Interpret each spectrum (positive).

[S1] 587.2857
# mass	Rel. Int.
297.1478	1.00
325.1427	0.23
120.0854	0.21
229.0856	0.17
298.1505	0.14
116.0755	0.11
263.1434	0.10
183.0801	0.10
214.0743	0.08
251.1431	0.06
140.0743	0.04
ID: Best ion formula, uncertain: C33H39N4O6+. This scan alone may not settle the call. Eluted at 4.3 min.
Peaks:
- 263.1434 C19H19O+

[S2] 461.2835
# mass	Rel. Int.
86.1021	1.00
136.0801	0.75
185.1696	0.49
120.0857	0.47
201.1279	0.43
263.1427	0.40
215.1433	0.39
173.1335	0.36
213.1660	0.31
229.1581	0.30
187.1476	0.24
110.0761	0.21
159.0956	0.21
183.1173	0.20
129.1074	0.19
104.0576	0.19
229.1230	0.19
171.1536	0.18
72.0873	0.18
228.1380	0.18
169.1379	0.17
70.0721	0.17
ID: No formula scored well. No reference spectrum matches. Eluted at 3.6 min.

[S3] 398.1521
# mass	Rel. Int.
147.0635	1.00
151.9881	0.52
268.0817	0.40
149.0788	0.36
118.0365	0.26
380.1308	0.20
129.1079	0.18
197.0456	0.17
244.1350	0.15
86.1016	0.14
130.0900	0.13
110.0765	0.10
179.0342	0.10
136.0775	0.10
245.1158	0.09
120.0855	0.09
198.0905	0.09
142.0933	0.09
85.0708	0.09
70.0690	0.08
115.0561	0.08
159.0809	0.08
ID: By mass alone: 136.0775 C8H10NO+. No formula scored well. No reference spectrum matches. Eluted at 2.5 min.

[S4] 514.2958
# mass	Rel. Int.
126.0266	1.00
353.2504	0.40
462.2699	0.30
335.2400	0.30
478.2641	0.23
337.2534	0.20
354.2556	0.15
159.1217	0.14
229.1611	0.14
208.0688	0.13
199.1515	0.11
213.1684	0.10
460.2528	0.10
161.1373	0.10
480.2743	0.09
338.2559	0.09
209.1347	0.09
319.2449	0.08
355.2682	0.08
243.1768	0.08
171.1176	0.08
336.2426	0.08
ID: Formula candidates: C25H44N3O6S+, score 0.12. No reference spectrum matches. Eluted at 4.5 min.

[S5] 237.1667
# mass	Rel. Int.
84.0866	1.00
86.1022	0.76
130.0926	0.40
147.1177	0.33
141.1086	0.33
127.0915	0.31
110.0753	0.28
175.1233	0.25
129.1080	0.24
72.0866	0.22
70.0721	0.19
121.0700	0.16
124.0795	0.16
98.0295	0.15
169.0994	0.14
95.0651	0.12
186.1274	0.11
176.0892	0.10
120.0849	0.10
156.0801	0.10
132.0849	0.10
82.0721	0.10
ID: By mass alone: 147.1177 C11H15+. No formula scored well. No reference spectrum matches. Eluted at 2.5 min.

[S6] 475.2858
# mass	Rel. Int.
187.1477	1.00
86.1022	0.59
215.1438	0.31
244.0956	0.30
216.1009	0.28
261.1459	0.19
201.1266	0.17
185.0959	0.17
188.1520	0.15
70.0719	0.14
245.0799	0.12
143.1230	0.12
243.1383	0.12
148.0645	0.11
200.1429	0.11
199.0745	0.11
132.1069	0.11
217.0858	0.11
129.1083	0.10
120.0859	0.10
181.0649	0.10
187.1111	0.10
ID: No formula scored well. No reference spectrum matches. Eluted at 3.1 min.

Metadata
Species: Mus musculus
MS platform: impact
Method: LC-MS C18 positive ESI, maXis Impact
Health: healthy
Extract: 50% methanol
Infection phase: post
Time: day 90 post-infection
Treatment: uninfected control
Latitude and longitude as deposited: 32.84 N, 117.26 W
Material: feces
Accession: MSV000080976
